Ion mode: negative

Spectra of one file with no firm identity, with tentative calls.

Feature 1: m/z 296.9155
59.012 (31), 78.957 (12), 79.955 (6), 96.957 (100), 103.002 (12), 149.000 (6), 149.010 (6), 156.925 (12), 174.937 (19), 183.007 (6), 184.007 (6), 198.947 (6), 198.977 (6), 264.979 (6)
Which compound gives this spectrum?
Small ions: 59.012 C2H3O2-.

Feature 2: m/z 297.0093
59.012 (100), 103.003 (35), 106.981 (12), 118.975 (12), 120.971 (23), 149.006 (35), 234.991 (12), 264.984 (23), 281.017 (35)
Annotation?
Small ions: 103.003 C3H3O4-, 59.012 C2H3O2-.

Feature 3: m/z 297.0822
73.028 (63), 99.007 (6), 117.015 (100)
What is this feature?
Small ions: 73.028 C3H5O2-. Formula candidates: C11H13N4O6- (score 0.14, explains 86%).

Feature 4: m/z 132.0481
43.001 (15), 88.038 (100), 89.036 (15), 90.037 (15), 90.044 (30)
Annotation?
Losses from the precursor: C2H2O to 90.037.

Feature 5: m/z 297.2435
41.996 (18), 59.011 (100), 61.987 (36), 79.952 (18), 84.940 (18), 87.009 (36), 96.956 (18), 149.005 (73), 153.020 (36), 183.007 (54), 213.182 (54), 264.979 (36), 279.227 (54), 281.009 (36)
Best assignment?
Composition C18H33O3-; not identified further.

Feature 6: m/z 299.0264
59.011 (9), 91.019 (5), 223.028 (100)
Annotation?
Unassigned.

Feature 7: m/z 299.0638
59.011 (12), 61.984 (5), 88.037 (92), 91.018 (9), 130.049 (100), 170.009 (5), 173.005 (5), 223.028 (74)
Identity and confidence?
Formula candidates: C10H11N4O7- (score 0.65, explains 83%). Top candidate: [M-H]- of C10H12N4O7.

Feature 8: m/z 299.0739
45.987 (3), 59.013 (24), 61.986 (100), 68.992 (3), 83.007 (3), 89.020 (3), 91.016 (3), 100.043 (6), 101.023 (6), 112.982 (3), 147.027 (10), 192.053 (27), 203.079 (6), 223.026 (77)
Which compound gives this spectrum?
Small ions: 101.023 C4H5O3-, 59.013 C2H3O2-.
